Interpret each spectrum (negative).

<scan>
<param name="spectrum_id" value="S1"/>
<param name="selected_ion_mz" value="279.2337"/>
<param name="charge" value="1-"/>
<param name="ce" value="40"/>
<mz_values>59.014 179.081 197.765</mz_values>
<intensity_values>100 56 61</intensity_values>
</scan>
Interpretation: Ion formula probably C18H31O2-. Some main peaks are unassigned, so the spectrum may be mixed. It comes off at 1.5 min.

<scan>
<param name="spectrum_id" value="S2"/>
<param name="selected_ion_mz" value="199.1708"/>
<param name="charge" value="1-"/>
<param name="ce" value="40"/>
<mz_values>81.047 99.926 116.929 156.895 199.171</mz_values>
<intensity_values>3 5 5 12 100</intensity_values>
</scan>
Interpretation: Ion formula probably C12H23O2-. It comes off at 1.6 min.

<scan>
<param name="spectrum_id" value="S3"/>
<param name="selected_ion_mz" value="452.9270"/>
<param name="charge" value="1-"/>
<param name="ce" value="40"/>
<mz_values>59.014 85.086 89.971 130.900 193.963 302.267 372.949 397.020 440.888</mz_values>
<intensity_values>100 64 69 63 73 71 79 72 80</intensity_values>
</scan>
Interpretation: Ion formula probably C20H9Cl4O4-. This scan alone may not settle the call. Some main peaks are unassigned, so the spectrum may be mixed. It comes off at 1.6 min.

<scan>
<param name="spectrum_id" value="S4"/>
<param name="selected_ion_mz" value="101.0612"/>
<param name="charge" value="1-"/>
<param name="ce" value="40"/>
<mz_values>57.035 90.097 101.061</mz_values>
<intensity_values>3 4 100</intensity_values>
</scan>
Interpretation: Ion formula C5H9O2-; adduct and structure open. This scan alone may not settle the call. The spectrum may be mixed. It comes off at 1.6 min.

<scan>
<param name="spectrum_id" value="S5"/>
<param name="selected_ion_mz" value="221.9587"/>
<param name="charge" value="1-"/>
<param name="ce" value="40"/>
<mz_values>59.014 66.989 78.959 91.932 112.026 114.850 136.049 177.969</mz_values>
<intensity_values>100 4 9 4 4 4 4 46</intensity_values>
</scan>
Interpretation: Precursor loses CO2 to 177.969. Formula: undetermined. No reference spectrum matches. It comes off at 1.5 min.

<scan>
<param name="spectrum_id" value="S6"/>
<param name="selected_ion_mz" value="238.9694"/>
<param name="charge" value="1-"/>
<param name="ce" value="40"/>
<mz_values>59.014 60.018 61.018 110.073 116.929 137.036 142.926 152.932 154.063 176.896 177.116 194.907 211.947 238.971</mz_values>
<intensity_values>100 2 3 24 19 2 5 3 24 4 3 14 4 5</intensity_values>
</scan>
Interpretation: Ranked ion formulas (unconfirmed): C6H7O6S2-, score 0.41. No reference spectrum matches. The spectrum may be mixed. It comes off at 1.6 min.

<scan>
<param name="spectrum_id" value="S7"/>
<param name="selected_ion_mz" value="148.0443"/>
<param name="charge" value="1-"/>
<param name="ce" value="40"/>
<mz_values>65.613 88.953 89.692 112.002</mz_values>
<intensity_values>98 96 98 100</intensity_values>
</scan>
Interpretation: Ion formula probably C5H10NO2S-. This scan alone may not settle the call. Some main peaks are unassigned, so the spectrum may be mixed. It comes off at 1.6 min.

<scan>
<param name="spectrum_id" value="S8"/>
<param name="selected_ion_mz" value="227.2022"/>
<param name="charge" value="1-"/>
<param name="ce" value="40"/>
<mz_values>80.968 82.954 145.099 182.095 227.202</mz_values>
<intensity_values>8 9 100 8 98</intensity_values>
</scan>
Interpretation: Ion formula C14H27O2-; adduct and structure open. Some main peaks are unassigned, so the spectrum may be mixed. It comes off at 1.6 min.

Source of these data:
Organism or sample type: Mus musculus
MS platform: Thermo Q Exactive HF hybrid Orbitrap
Study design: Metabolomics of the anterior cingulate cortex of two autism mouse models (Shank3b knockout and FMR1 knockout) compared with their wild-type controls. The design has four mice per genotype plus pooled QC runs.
Material: anterior cingulate cortex
Genotype: FMR1 knockout
Sample metadata: treatment: KO; chromatography: Reversed phase; Thermo Hypersil GOLD aQ (100 x 2.1mm,1.9um)
Project: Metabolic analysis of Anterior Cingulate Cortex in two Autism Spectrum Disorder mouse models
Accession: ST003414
